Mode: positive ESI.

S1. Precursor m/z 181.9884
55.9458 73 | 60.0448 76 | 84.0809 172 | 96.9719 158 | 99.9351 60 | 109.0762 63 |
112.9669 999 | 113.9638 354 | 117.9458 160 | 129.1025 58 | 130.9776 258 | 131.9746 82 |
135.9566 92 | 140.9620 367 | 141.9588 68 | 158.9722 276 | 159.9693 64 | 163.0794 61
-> Reads as inorganic or metal-containing ion. It comes off at 13 s.

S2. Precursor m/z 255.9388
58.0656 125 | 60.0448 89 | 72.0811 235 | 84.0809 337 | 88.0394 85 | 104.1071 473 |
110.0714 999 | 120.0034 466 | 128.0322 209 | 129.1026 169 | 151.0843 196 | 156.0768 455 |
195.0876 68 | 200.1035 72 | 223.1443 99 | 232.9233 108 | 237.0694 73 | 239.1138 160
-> No annotation. It comes off at 12 s.

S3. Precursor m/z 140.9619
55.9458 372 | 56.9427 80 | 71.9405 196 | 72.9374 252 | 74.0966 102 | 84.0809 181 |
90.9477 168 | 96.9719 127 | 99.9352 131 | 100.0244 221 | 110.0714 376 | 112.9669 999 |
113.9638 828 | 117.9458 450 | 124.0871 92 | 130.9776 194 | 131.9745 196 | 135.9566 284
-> Reads as inorganic or metal-containing ion. It comes off at 12 s.

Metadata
Organism or sample type: Lactobacillus reuteri
Instrument: Q Exactive
Study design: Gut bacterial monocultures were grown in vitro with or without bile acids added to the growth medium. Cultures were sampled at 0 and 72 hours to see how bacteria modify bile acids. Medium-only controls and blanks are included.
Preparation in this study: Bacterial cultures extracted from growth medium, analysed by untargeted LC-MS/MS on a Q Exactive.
Time: 0 h
Treatment: no bile acids (control)
Material: bacterial culture
Strain: G000016825 | Limosilactobacillus reuteri CF48-3A
Project: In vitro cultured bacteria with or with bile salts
